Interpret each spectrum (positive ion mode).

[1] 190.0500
[111.044, 5];[129.055, 12];[162.055, 100] C9H8NO2+ loss of CO;[163.059, 4];[190.050, 82] C10H8NO3+ precursor
Identity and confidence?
Likely Kynurenic acid, O=C(O)c1cc(=O)c2ccccc2[nH]1 (C10H7NO3, [M+H]+). (p = 0.76). Elutes at 1.2 min.
Candidates for C10H7NO3 [M+H]+, with the chance of each: Kynurenic acid, O=C(O)c1cc(=O)c2ccccc2[nH]1 0.76; something else 0.24

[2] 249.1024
[76.022, 6];[118.032, 7];[118.065, 8] C8H8N+;[119.016, 7];[132.045, 69] C8H6NO+;[144.048, 14];[146.060, 21] C9H8NO+;[162.059, 6];[204.069, 9] C14H8N2+•;[249.103, 100] C16H13N2O+ precursor
Annotation?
Likely formula C16H12N2O ([M+H]+, ion C16H13N2O+). This scan alone may not settle the call. (p = 0.72). Elutes at 1.3 min.
Candidates for C16H12N2O [M+H]+, with the chance of each: 2-(1H-indol-3-yl)-1,2-dihydroindol-3-one, O=C1c2ccccc2NC1c1c[nH]c2ccccc12 0.23; 3-(1H-indol-3-yl)-1,3-dihydroindol-2-one, OC1=Nc2ccccc2C1c1c[nH]c2ccccc12 (in silico) 0.03; 2-(1H-indol-3-ylmethylideneamino)benzaldehyde, O=Cc1ccccc1N=Cc1c[nH]c2ccccc12 0.03; something else 0.71

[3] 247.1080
[60.081, 30] C3H10N+;[84.045, 16] C4H6NO+;[85.029, 100] C4H5O2+;[86.032, 8];[91.054, 36] C7H7+;[129.066, 28] C5H9N2O2+;[136.076, 10] C8H10NO+;[146.060, 18] C9H8NO+;[187.097, 17];[188.071, 41] C11H10NO2+ loss of C2H5NO
What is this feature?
Likely formula C13H14N2O3 ([M+H]+, ion C13H15N2O3+). (p = 0.74). Elutes at 1.4 min.
Candidates, with the chance of each: Antineoplaston A10, O=C1CCC(NC(=O)Cc2ccccc2)C(=O)N1 as [M+H]+ 0.48; Phenylacetylglutamine, NC(=O)CCC(NC(=O)Cc1ccccc1)C(=O)O as [M+H-H2O]+ 0.26; something else 0.26

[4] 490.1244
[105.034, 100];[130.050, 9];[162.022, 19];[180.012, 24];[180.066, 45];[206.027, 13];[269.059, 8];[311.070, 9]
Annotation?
By mass alone: 130.050 C5H8NO3+. Elutes at 1.5 min.

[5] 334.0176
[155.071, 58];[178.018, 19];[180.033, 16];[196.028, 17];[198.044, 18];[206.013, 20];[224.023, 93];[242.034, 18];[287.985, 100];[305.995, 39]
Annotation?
No confident match or formula. Elutes at 1.3 min.

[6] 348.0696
[86.097, 4];[109.065, 6] C7H9O+;[122.027, 7];[135.117, 5];[155.070, 24] C8H11O3+;[172.037, 100] C8H7NNaO2+;[173.040, 4];[215.139, 12];[348.070, 33] C14H15NNaO8+ precursor
What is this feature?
Likely formula C14H15NO8 ([M+Na]+, ion C14H15NNaO8+). (p = 0.87). Elutes at 1.2 min.

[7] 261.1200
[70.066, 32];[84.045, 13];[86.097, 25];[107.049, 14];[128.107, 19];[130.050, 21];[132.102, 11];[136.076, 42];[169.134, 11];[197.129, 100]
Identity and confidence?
By mass alone: 136.076 C8H10NO+, 130.050 C5H8NO3+, 128.107 C7H14NO+, 86.097 C5H12N+, 84.045 C4H6NO+, 70.066 C4H8N+. Elutes at 1.4 min.

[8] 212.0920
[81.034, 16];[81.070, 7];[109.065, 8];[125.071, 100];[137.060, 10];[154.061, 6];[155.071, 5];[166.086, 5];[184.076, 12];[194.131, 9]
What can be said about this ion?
Ion formula probably C10H14NO4+. Much of the strong signal is not assigned to this ion. Elutes at 1.4 min.

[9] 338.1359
[120.081, 66] C8H10N+;[127.050, 13] C5H7N2O2+;[127.075, 28] C7H11O2+;[145.061, 9] C5H9N2O3+;[162.055, 100] C9H8NO2+;[163.039, 38] C9H7O3+;[166.086, 36] C9H12NO2+;[173.056, 8] C6H9N2O4+;[235.108, 16] C12H15N2O3+;[274.119, 11] C14H16N3O3+ loss of CH2O2 + H2O
What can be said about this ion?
[M+H]+ of C15H19N3O6; a weak lead is Asp-Gly-Phe, NC(CC(=O)O)C(=O)NCC(=O)NC(Cc1ccccc1)C(=O)O or something close to it. (p = 0.52). Elutes at 1.1 min.
Candidates for C15H19N3O6 [M+H]+, with the chance of each: Asp-Gly-Phe, NC(CC(=O)O)C(=O)NCC(=O)NC(Cc1ccccc1)C(=O)O 0.14; Gly-Asp-Phe, NCC(=O)NC(CC(=O)O)C(=O)NC(Cc1ccccc1)C(=O)O 0.03; something else 0.83

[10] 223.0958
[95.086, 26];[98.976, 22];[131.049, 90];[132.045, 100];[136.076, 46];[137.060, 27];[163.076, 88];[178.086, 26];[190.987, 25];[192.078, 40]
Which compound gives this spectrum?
Mass differences fit C2H4O2 to 163.076. By mass alone: 95.086 C7H11+. Elutes at 1.1 min.

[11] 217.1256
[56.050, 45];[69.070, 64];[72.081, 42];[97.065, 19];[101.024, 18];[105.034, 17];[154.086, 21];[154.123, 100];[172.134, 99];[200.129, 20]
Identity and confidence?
By mass alone: 97.065 C6H9O+, 69.070 C5H9+. Elutes at 1.4 min.

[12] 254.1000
[105.034, 25] C7H5O+;[123.044, 26] C7H7O2+;[136.076, 46] C8H10NO+;[167.118, 20];[191.070, 43] C11H11O3+ loss of CH5NO2;[195.065, 38] C10H11O4+ loss of C2H5NO;[208.097, 100] C11H14NO3+ loss of CH2O2;[209.097, 46];[209.128, 20];[237.076, 52] C12H13O5+ loss of NH3
Annotation?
Likely formula C12H15NO5 ([M+H]+, ion C12H16NO5+). (p = 0.72). Elutes at 1.2 min.

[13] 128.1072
[55.055, 25] C4H7+ loss of C3H7NO;[57.070, 11] C4H9+ loss of C3H5NO;[67.055, 13] C5H7+ loss of C2H7NO;[81.070, 39] C6H9+ loss of CH5NO;[83.049, 19] C5H7O+ loss of C2H7N;[83.086, 13] C6H11+ loss of CH3NO;[84.045, 12] C4H6NO+ loss of C3H8;[85.065, 40] C5H9O+ loss of C2H5N;[99.044, 11];[128.107, 100] C7H14NO+ precursor
What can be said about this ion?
Likely formula C7H13NO ([M+H]+, ion C7H14NO+). (p = 0.73). Elutes at 1.4 min.
Candidates for C7H13NO [M+H]+, with the chance of each: 3-quinuclidinol, OC1CN2CCC1CC2 0.11; 1-amino-5-methylhex-4-en-3-one, CC(C)=CC(=O)CCN 0.03; something else 0.86

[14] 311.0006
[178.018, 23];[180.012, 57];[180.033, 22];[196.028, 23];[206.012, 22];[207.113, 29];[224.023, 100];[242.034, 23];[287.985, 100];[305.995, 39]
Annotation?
Unknown. Elutes at 1.2 min.

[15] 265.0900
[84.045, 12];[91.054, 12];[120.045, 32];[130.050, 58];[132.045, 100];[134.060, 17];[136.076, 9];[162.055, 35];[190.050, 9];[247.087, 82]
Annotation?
By mass alone: 130.050 C5H8NO3+, 91.054 C7H7+, 84.045 C4H6NO+. Elutes at 1.2 min.

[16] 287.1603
[84.045, 35] C4H6NO+;[95.086, 35] C7H11+;[99.081, 67] C6H11O+;[101.071, 22] C4H9N2O+;[123.081, 38] C8H11O+;[129.066, 37] C5H9N2O2+;[130.050, 100] C5H8NO3+;[141.091, 30] C8H13O2+;[147.077, 44] C5H11N2O3+;[158.118, 21] C8H16NO2+
What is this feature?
Likely formula C13H22N2O5 ([M+H]+, ion C13H23N2O5+). (p = 0.82). Elutes at 1.2 min.

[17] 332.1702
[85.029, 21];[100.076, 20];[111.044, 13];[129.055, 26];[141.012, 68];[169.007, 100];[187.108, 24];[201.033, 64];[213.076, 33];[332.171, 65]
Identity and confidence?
Ion formula probably C15H26NO7+. Much of the strong signal is not assigned to this ion. Elutes at 1.1 min.

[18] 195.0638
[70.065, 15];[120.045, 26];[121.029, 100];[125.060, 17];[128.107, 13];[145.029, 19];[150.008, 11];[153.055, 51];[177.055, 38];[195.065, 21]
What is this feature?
No confident match or formula. Elutes at 1.1 min.

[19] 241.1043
[95.049, 10] C6H7O+;[103.075, 11] C5H11O2+;[113.042, 11];[130.050, 17];[163.075, 10] C10H11O2+ loss of H7NaO3;[181.086, 100] C10H13O3+ loss of H5NaO2;[192.078, 52];[195.101, 10];[223.095, 25] C10H16NaO4+ loss of H2O;[241.104, 17] C10H18NaO5+ precursor
Which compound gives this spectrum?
Ion formula probably C10H18NaO5+. Another ion of the same compound would help confirm this. (p = 0.52). Elutes at 1.1 min.

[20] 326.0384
[85.029, 35] C4H5O2+;[141.018, 15];[150.055, 100] C8H8NO2+;[165.055, 13];[233.037, 26] C9H7N5OS+•;[246.045, 12] C10H8N5OS+ loss of CH4O2S;[260.024, 11] C10H6N5O2S+ loss of CH6OS;[261.032, 23] C10H7N5O2S+•;[308.027, 37] C11H10N5O2S2+ loss of H2O;[326.038, 53] C11H12N5O3S2+ precursor
Which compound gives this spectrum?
Likely Urothion, CSc1c(C(O)CO)sc2nc3nc(N)[nH]c(=O)c3nc12 (C11H11N5O3S2, [M+H]+). (p = 0.76). Elutes at 1.4 min.
Candidates for C11H11N5O3S2 [M+H]+, with the chance of each: Urothion, CSc1c(C(O)CO)sc2nc3nc(N)[nH]c(=O)c3nc12 0.76; something else 0.24

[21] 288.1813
[60.081, 12] C3H10N+;[85.029, 19] C4H5O2+;[85.065, 100] C5H9O+;[99.081, 25] C6H11O+;[105.034, 32] C7H5O+;[127.076, 13] C7H11O2+;[130.050, 27] C5H8NO3+;[147.077, 11];[229.108, 11] C11H17O5+ loss of C3H9N;[288.181, 74] C14H26NO5+ precursor
What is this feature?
Likely formula C14H25NO5 ([M+H]+, ion C14H26NO5+). (p = 0.88). Elutes at 1.4 min.
Candidates for C14H25NO5 [M+H]+, with the chance of each: C[N+](C)(C)CC(CC(=O)[O-])OC(=O)CC1CCCCO1 (in silico) 0.09; something else 0.91

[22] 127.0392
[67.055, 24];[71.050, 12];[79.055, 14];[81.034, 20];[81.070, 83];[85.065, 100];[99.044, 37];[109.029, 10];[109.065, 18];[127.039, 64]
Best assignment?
Ion formula C6H7O3+; adduct and structure open. Elutes at 1.2 min.

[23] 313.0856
[85.029, 13] C4H5O2+;[130.050, 12] C5H8NO3+ (piece *CC(NC(C)=O)C(=O)O);[140.017, 25] C6H6NOS+;[162.022, 6] C5H8NO3S+ (piece *SCC(NC(C)=O)C(=O)O);[166.032, 37] C8H8NOS+;[182.027, 26] C8H8NO2S+ (piece *Sc1cc(NC(C)=O)ccc1O);[194.027, 6] C9H8NO2S+;[208.043, 100] C10H10NO2S+;[225.070, 9] C10H13N2O2S+ loss of C3H4O3;[271.075, 18] C11H15N2O4S+ loss of C2H2O
What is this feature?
Likely Acetaminophen mercapturate, CC(=O)Nc1ccc(O)c(SCC(NC(C)=O)C(=O)O)c1 (C13H16N2O5S, [M+H]+). Likely class: Carboxylic acids and derivatives. (p = 0.73). Elutes at 1.3 min.
Candidates for C13H16N2O5S [M+H]+, with the chance of each: Acetaminophen mercapturate, CC(=O)Nc1ccc(O)c(SCC(NC(C)=O)C(=O)O)c1 0.73; something else 0.27

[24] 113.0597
[67.055, 22] C5H7+ loss of CH2O2;[71.050, 100] C4H7O+ loss of C2H2O;[72.081, 5];[72.937, 14];[90.948, 7];[95.049, 7] C6H7O+ loss of H2O;[95.086, 4];[113.060, 10] C6H9O2+ precursor
Annotation?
Likely formula C6H8O2 ([M+H]+, ion C6H9O2+). (p = 0.75). Elutes at 1.3 min.

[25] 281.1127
[70.029, 31] C3H4NO+;[74.024, 10] C2H4NO2+;[88.039, 9] C3H6NO2+;[120.081, 100] C8H10N+;[130.050, 16] C5H8NO3+;[135.081, 7] C9H11O+;[163.076, 8] C10H11O2+;[166.086, 42] C9H12NO2+;[235.108, 39] C12H15N2O3+ loss of CH2O2;[281.114, 12] C13H17N2O5+ precursor
Best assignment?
[M+H]+ of C13H16N2O5; best candidate, uncertain: beta-aspartyl-phenylalanine, NC(CC(=O)NC(Cc1ccccc1)C(=O)O)C(=O)O. (p = 0.60). Elutes at 1.1 min.
Candidates for C13H16N2O5 [M+H]+, with the chance of each: beta-aspartyl-phenylalanine, NC(CC(=O)NC(Cc1ccccc1)C(=O)O)C(=O)O 0.60; Asp-Phe, NC(CC(=O)O)C(=O)NC(Cc1ccccc1)C(=O)O 0.05; something else 0.35

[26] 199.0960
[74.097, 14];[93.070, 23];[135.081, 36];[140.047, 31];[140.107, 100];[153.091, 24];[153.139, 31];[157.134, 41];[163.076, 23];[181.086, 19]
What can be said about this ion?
Ion formula probably C10H15O4+. Elutes at 1.3 min.

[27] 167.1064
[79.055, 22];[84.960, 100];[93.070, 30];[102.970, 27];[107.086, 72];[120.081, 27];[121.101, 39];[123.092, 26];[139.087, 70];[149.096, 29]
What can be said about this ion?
Mass differences fit H2O to 149.096, CH2O2 to 121.101, C2H4O2 to 107.086. By mass alone: 149.096 C10H13O+, 123.092 C7H11N2+, 121.101 C9H13+, 120.081 C8H10N+, 107.086 C8H11+, 93.070 C7H9+, 79.055 C6H7+. Elutes at 1.1 min.

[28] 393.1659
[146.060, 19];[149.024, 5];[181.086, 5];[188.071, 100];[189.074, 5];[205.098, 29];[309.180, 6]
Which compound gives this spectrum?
Candidate ion formulas, none certain: C19H25N2O7+ (92% of fragment height). The first would be C19H24N2O7 as [M+H]+. If C19H25N2O7+: fragment formulas: 309.180 C16H25N2O4+, 205.098 C11H13N2O2+, 188.071 C11H10NO2+, 181.086 C10H13O3+, 149.024 C8H5O3+, 146.060 C9H8NO+. Elutes at 1.2 min.

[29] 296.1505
[60.081, 12] C3H10N+;[84.045, 14] C4H6NO+;[85.029, 100] C4H5O2+;[107.049, 10] C7H7O+;[120.081, 60] C8H10N+;[121.084, 9];[166.087, 31] C9H12NO2+;[167.090, 6];[237.076, 9] C12H13O5+ loss of C3H9N;[296.149, 44] C15H22NO5+ precursor
What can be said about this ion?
Likely formula C15H21NO5 ([M+H]+, ion C15H22NO5+). (p = 0.76). Elutes at 1.5 min.
Candidates for C15H21NO5 [M+H]+, with the chance of each: 4-hydroxyphenylacetoylcarnitine, C[N+](C)(C)CC(CC(=O)[O-])OC(=O)Cc1ccc(O)cc1 0.25; C[N+](C)(C)CC(CC(=O)[O-])OC(=O)Cc1cccc(O)c1 (in silico) 0.03; something else 0.72

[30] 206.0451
[131.049, 7] C9H7O+ loss of CHNO3;[146.060, 21];[147.064, 4];[178.050, 100] C9H8NO3+ loss of CO;[188.071, 25];[189.074, 7];[206.045, 96] C10H8NO4+ precursor
What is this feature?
Likely xanthurenic acid, O=C(O)c1cc(O)c2cccc(O)c2n1 (C10H7NO4, [M+H]+). (p = 0.75). Elutes at 1.3 min.
Candidates for C10H7NO4 [M+H]+, with the chance of each: xanthurenic acid, O=C(O)c1cc(O)c2cccc(O)c2n1 0.75; something else 0.25

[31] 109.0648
[53.039, 15] C4H5+ loss of C3H4O;[67.055, 46] C5H7+ loss of C2H2O;[79.055, 42] C6H7+ loss of CH2O;[81.034, 7] C5H5O+ loss of C2H4;[81.070, 70] C6H9+ loss of CO;[86.007, 9];[87.004, 100];[91.055, 8] C7H7+ loss of H2O;[96.010, 11];[109.065, 81] C7H9O+ precursor
Which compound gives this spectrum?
Ion formula C7H9O+; adduct and structure open. (p = 1.00). Elutes at 1.4 min.

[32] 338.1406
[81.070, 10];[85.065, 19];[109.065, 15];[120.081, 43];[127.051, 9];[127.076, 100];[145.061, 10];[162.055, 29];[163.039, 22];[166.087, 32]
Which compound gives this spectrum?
By mass alone: 127.051 C5H7N2O2+, 120.081 C8H10N+, 109.065 C7H9O+, 85.065 C5H9O+, 81.070 C6H9+. Elutes at 1.5 min.

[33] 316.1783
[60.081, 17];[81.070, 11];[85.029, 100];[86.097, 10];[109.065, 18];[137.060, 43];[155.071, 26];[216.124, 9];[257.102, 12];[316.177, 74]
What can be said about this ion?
By mass alone: 109.065 C7H9O+, 86.097 C5H12N+, 85.029 C4H5O2+, 81.070 C6H9+, 60.081 C3H10N+. Elutes at 1.4 min.

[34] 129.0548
[55.055, 61] C4H7+ loss of C2H2O3;[59.050, 5] C3H7O+ loss of C3H2O2;[69.034, 100] C4H5O+ loss of C2H4O2;[69.070, 5];[83.049, 42] C5H7O+ loss of CH2O2;[83.086, 9];[84.045, 46];[101.060, 6] C5H9O2+ loss of CO;[111.044, 26] C6H7O2+ loss of H2O;[129.055, 23] C6H9O3+ precursor
Which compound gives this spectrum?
Likely formula C6H8O3 ([M+H]+, ion C6H9O3+). (p = 0.86). Elutes at 1.2 min.

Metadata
Sample origin: Homo sapiens
Instrument: Q Exactive
This injection: method: C18 positive ESI, Q Exactive; clinical group: healthy; extract: methanol; material: urine
Project: Amerindians UrbanizationGradient
MassIVE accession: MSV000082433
